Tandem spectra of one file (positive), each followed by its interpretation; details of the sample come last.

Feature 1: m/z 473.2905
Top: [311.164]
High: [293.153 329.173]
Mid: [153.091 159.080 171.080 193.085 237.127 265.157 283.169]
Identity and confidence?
Best ion formula, uncertain: C28H41O6+. (p = 0.86). Observed at 10.8 min.
Possible structures (probability): C=C1C(=O)C23C(OC(=O)CCCCCCC)C1CCC2C12COC3(O)C(O)C1C(C)(C)CCC2O as [M+H-H2O]+: 0.15; C=C1C(=O)C23C(OC(=O)CCCCCCC)C1CCC2C12C=CCC(C)(C)C1C(O)C3(O)OC2 as [M+H]+: 0.05; not listed: 0.80
Annotated peaks: 153.091 C9H13O2+; 159.080 C11H11O+; 171.080 C12H11O+; 193.085 C11H13O3+; 237.127 C17H17O+; 265.157 C19H21O+; 283.169 C19H23O2+; 311.164 C20H23O3+; 329.173 C20H25O4+

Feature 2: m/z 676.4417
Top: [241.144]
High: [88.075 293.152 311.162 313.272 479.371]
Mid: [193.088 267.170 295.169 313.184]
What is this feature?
Formula candidates: C38H62NO9+ 0.19. Small ions: 88.075 C4H10NO+. Observed at 10.9 min.

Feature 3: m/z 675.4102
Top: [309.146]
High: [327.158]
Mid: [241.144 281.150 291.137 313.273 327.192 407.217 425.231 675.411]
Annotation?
Best ion formula, uncertain: C38H59O10+. (p = 0.78). Observed at 11.0 min.
Annotated peaks: 241.144 C13H21O4+; 281.150 C19H21O2+; 291.137 C20H19O2+; 309.146 C20H21O3+; 313.273 C19H37O3+; 327.158 C20H23O4+; 327.192 C21H27O3+; 425.231 C26H33O5+; 675.411 precursor

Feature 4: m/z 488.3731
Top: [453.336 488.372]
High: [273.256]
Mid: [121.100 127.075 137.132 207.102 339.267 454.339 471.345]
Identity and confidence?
Best ion formula, uncertain: C30H50NO4+. (p = 0.83). Observed at 11.0 min.
Annotated peaks: 127.075 C7H11O2+; 137.132 C10H17+; 207.102 C12H15O3+; 273.256 C20H33+; 339.267 C24H35O+; 453.336 C30H45O3+ loss of H2O + NH3; 471.345 C30H47O4+ loss of NH3; 488.372 precursor

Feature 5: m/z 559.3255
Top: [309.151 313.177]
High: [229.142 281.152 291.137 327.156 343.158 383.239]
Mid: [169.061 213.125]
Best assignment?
Best ion formula, uncertain: C32H47O8+. (p = 0.67). Observed at 11.1 min.
Annotated peaks: 213.125 C15H17O+; 229.142 C12H21O4+; 281.152 C19H21O2+; 291.137 C20H19O2+; 313.177 C20H25O3+; 327.156 C20H23O4+; 383.239 C21H35O6+

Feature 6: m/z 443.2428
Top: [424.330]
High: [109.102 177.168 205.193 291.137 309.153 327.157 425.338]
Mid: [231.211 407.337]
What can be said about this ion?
Best ion formula, uncertain: C26H35O6+. This scan alone may not settle the call. Observed at 11.1 min.

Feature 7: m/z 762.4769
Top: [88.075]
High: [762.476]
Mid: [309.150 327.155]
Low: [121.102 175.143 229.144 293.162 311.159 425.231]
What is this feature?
Small ions: 88.075 C4H10NO+. Observed at 11.1 min.

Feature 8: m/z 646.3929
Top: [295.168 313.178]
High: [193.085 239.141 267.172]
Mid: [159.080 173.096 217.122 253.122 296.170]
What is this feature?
Formula candidates: C36H56NO9+ 0.12. Observed at 11.1 min.

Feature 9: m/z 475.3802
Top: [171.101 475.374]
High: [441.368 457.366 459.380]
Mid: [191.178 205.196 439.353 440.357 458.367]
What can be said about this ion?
Ion formula C30H51O4+; adduct and structure open. This scan alone may not settle the call. (p = 0.90). Observed at 11.2 min.
Possible structures for C30H50O4 [M+H]+ (probability): eichlerianic acid, C=C(C)C1CCC2(C)C(CCC3C(C4(C)CCC(C(C)(C)O)O4)CCC32C)C1(C)CCC(=O)O: 0.16; not listed: 0.84
Annotated peaks: 171.101 C9H15O3+; 191.178 C14H23+; 205.196 C15H25+; 439.353 C30H47O2+ loss of 2 H2O; 457.366 C30H49O3+ loss of H2O; 475.374 precursor

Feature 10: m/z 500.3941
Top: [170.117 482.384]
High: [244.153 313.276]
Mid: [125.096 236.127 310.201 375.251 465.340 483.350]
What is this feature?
Best ion formula, uncertain: C28H54NO6+. (p = 0.74). Observed at 11.3 min.
Annotated peaks: 125.096 C8H13O+; 170.117 C9H16NO2+; 236.127 C13H18NO3+; 244.153 C12H22NO4+; 313.276 C19H37O3+; 482.384 C28H52NO5+ loss of H2O

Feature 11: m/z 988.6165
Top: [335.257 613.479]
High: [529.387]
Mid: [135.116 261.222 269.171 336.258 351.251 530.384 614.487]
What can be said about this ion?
Unassigned. Observed at 11.4 min.

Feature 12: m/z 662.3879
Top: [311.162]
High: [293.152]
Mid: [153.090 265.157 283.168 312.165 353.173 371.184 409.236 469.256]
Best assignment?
Best ion formula, uncertain: C36H56NO10+. (p = 0.59). Observed at 11.5 min.
Possible structures for C36H52O10 [M+NH4]+ (probability): CCCCCCCC(O)C(O)C=CC=CC(=O)OC1C(C)C2(O)C(C=C(CO)CC3(O)C(=O)C(C)=CC32)C2C(C)(C)C12OC(C)=O: 0.19; not listed: 0.81
Annotated peaks: 153.090 C9H13O2+; 265.157 C19H21O+; 283.168 C19H23O2+; 293.152 C20H21O2+; 311.162 C20H23O3+; 353.173 C22H25O4+; 371.184 C22H27O5+; 409.236 C26H33O4+; 469.256 C28H37O6+

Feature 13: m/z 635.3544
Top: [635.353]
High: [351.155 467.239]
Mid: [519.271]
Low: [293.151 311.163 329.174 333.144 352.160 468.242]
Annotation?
Best ion formula, uncertain: C36H52NaO8+. (p = 0.57). Observed at 11.5 min.
Possible structures for C36H52O8 [M+Na]+ (probability): Sapinsignoid D, CCCCCCCCC=CC=CCC(=O)OC12CC(C)C3(O)C(C=C(CO)CC4(O)C(=O)C(C)=CC43)C1C2(C)COC(C)=O: 0.10; CCCCCCCCCC=CC=CC(=O)OC12CC(C)C3(O)C(C=C(CO)CC4(O)C(=O)C(C)=CC43)C1C2(C)COC(C)=O: 0.04; Nemadectin, CC1=CCC2CC(CC3(CC(O)C(C)C(C(C)=CC(C)C)O3)O2)OC(=O)C2C=C(C)C(O)C3OCC(=CC=CC(C)C1)C23O: 0.04; not listed: 0.82
Annotated peaks: 519.271 C30H40NaO6+; 635.353 precursor

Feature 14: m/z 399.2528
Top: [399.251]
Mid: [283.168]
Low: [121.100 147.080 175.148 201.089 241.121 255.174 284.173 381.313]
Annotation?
Best ion formula, uncertain: C25H35O4+. This scan alone may not settle the call. (p = 0.79). Observed at 11.5 min.
Annotated peaks: 147.080 C10H11O+; 175.148 C13H19+; 201.089 C13H13O2+; 241.121 C16H17O2+; 255.174 C18H23O+; 283.168 C19H23O2+; 399.251 precursor

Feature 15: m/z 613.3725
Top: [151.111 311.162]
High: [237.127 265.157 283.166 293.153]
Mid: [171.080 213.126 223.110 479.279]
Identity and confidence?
Best ion formula, uncertain: C36H53O8+. (p = 0.65). Observed at 11.5 min.
Possible structures for C36H52O8 [M+H]+ (probability): Sapinsignoid D, CCCCCCCCC=CC=CCC(=O)OC12CC(C)C3(O)C(C=C(CO)CC4(O)C(=O)C(C)=CC43)C1C2(C)COC(C)=O: 0.20; CCCCCCCCCC=CC=CC(=O)OC12CC(C)C3(O)C(C=C(CO)CC4(O)C(=O)C(C)=CC43)C1C2(C)COC(C)=O: 0.09; Nemadectin, CC1=CCC2CC(CC3(CC(O)C(C)C(C(C)=CC(C)C)O3)O2)OC(=O)C2C=C(C)C(O)C3OCC(=CC=CC(C)C1)C23O: 0.05; not listed: 0.66
Annotated peaks: 151.111 C10H15O+; 171.080 C12H11O+; 213.126 C15H17O+; 223.110 C16H15O+; 237.127 C17H17O+; 265.157 C19H21O+; 283.166 C19H23O2+; 293.153 C20H21O2+; 311.162 C20H23O3+; 479.279 C30H39O5+

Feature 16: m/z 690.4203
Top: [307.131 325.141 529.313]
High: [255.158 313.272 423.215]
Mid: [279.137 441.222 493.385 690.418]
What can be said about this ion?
C38H60NO10+; most likely C38H56O10 as [M+NH4]+. No structure assigned. (p = 0.81). Observed at 11.5 min.
Annotated peaks: 255.158 C14H23O4+; 279.137 C19H19O2+; 307.131 C20H19O3+; 313.272 C19H37O3+; 325.141 C20H21O4+; 441.222 C26H33O6+; 529.313 C31H45O7+; 690.418 precursor

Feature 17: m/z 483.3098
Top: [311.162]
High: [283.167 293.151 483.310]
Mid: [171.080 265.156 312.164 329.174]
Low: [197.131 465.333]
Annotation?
Best ion formula, uncertain: C30H43O5+. (p = 0.87). Observed at 11.6 min.
Annotated peaks: 171.080 C12H11O+; 197.131 C15H17+; 265.156 C19H21O+; 283.167 C19H23O2+; 293.151 C20H21O2+; 311.162 C20H23O3+; 329.174 C20H25O4+; 483.310 precursor

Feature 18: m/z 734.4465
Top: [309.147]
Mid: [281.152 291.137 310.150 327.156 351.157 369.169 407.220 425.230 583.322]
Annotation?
Best ion formula, uncertain: C40H64NO11+. (p = 0.59). Observed at 11.7 min.
Annotated peaks: 281.152 C19H21O2+; 291.137 C20H19O2+; 309.147 C20H21O3+; 327.156 C20H23O4+; 351.157 C22H23O4+; 369.169 C22H25O5+; 425.230 C26H33O5+

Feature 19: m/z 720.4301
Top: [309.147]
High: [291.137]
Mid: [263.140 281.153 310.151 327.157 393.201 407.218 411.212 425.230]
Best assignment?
Formula candidates: C39H62NO11+ 0.38. Observed at 11.7 min.

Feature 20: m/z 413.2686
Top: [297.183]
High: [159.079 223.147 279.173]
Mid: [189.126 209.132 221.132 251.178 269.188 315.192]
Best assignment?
Best ion formula, uncertain: C26H37O4+. (p = 0.54). Observed at 11.8 min.
Annotated peaks: 159.079 C11H11O+; 189.126 C13H17O+; 209.132 C16H17+; 221.132 C17H17+; 223.147 C17H19+; 251.178 C19H23+; 269.188 C19H25O+; 279.173 C20H23O+; 297.183 C20H25O2+; 315.192 C20H27O3+ loss of C6H10O

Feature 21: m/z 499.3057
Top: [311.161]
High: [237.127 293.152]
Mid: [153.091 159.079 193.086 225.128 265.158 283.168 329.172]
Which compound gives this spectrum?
Best ion formula, uncertain: C30H43O6+. (p = 0.84). Observed at 11.8 min.
Annotated peaks: 153.091 C9H13O2+; 159.079 C11H11O+; 193.086 C11H13O3+; 225.128 C16H17O+; 237.127 C17H17O+; 265.158 C19H21O+; 283.168 C19H23O2+; 293.152 C20H21O2+; 311.161 C20H23O3+; 329.172 C20H25O4+

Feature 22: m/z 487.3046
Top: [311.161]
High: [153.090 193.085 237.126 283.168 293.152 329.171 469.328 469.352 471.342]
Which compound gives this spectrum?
Best ion formula, uncertain: C29H43O6+. (p = 0.54). Observed at 11.8 min.
Annotated peaks: 153.090 C9H13O2+; 193.085 C11H13O3+; 237.126 C17H17O+; 283.168 C19H23O2+; 311.161 C20H23O3+; 329.171 C20H25O4+

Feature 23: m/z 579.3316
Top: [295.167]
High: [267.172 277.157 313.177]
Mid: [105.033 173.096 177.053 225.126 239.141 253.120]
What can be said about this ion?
Best ion formula, uncertain: C35H47O7+. (p = 0.55). Observed at 11.8 min.
Annotated peaks: 105.033 C7H5O+; 173.096 C12H13O+; 177.053 C10H9O3+; 225.126 C16H17O+; 239.141 C17H19O+; 253.120 C17H17O2+; 267.172 C19H23O+; 277.157 C20H21O+; 295.167 C20H23O2+; 313.177 C20H25O3+

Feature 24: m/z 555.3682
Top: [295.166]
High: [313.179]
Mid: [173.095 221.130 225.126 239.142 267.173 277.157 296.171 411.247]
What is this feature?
Best ion formula, uncertain: C34H51O6+. (p = 0.59). Observed at 11.8 min.
Annotated peaks: 173.095 C12H13O+; 221.130 C17H17+; 225.126 C16H17O+; 239.142 C17H19O+; 267.173 C19H23O+; 277.157 C20H21O+; 295.166 C20H23O2+; 313.179 C20H25O3+

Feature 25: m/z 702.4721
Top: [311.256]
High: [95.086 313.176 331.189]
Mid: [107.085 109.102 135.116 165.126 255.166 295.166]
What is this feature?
Small ions: 109.102 C8H13+. Observed at 11.9 min.

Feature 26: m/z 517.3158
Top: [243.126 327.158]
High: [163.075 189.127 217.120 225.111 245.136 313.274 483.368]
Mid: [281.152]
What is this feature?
Best ion formula, uncertain: C30H45O7+. (p = 0.57). Observed at 11.9 min.
Annotated peaks: 163.075 C10H11O2+; 189.127 C13H17O+; 217.120 C14H17O2+; 225.111 C12H17O4+; 245.136 C12H21O5+; 281.152 C19H21O2+; 313.274 C19H37O3+; 327.158 C20H23O4+

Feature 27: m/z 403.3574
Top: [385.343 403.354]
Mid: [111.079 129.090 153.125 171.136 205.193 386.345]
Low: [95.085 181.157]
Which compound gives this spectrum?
C27H47O2+; most likely C27H46O2 as [M+H]+. No structure assigned. (p = 0.84). Observed at 12.0 min.
Annotated peaks: 95.085 C7H11+; 111.079 C7H11O+; 129.090 C7H13O2+; 171.136 C10H19O2+; 181.157 C12H21O+; 205.193 C15H25+; 385.343 C27H45O+ loss of H2O; 403.354 precursor

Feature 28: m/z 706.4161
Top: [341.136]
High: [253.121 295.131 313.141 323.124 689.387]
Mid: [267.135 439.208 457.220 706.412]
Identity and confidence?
Formula candidates: C38H60NO11+ 0.43; C44H56N3O5+ 0.10. Losses from the precursor: NH3 to 689.387. Observed at 12.0 min.

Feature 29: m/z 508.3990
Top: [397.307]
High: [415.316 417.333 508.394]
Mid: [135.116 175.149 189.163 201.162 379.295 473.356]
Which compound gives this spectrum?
Best ion formula, uncertain: C30H54NO5+. (p = 0.66). Observed at 12.1 min.
Annotated peaks: 135.116 C10H15+; 175.149 C13H19+; 189.163 C14H21+; 201.162 C15H21+; 379.295 C27H39O+; 397.307 C27H41O2+; 415.316 C27H43O3+ loss of C3H11NO2; 417.333 C27H45O3+ loss of C3H9NO2; 473.356 C30H49O4+ loss of H2O + NH3; 508.394 precursor

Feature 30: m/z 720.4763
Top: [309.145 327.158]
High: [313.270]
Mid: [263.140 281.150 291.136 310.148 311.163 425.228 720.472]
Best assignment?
Formula candidates: C37H71NO10P+ 0.12. Observed at 12.1 min.

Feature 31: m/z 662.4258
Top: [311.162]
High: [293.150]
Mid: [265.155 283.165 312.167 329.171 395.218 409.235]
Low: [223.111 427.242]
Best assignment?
Best ion formula, uncertain: C37H60NO9+. (p = 0.66). Observed at 12.1 min.
Annotated peaks: 223.111 C16H15O+; 265.155 C19H21O+; 293.150 C20H21O2+; 311.162 C20H23O3+; 329.171 C20H25O4+

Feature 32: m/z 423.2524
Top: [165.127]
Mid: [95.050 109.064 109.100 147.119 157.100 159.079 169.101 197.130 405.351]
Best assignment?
Best ion formula, uncertain: C27H35O4+. (p = 0.72). Observed at 12.1 min.
Annotated peaks: 95.050 C6H7O+; 109.064 C7H9O+; 109.100 C8H13+; 157.100 C12H13+; 159.079 C11H11O+; 165.127 C11H17O+; 169.101 C13H13+

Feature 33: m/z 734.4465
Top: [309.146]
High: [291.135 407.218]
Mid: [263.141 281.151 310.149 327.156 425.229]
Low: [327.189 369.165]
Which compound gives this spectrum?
Best ion formula, uncertain: C40H64NO11+. (p = 0.59). Observed at 12.2 min.
Annotated peaks: 263.141 C19H19O+; 281.151 C19H21O2+; 291.135 C20H19O2+; 309.146 C20H21O3+; 327.156 C20H23O4+; 425.229 C26H33O5+

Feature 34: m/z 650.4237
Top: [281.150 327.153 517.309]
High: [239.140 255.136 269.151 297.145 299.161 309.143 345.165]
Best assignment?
No confident match or formula. Observed at 12.4 min.

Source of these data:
Species: Euphorbia cyparissias
Mass spectrometer: Maxis II q-TOF
Preparation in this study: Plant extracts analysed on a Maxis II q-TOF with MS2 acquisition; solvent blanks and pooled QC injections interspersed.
Title: Various plant parts
Keywords: Euphorbia, LC-MS
Repository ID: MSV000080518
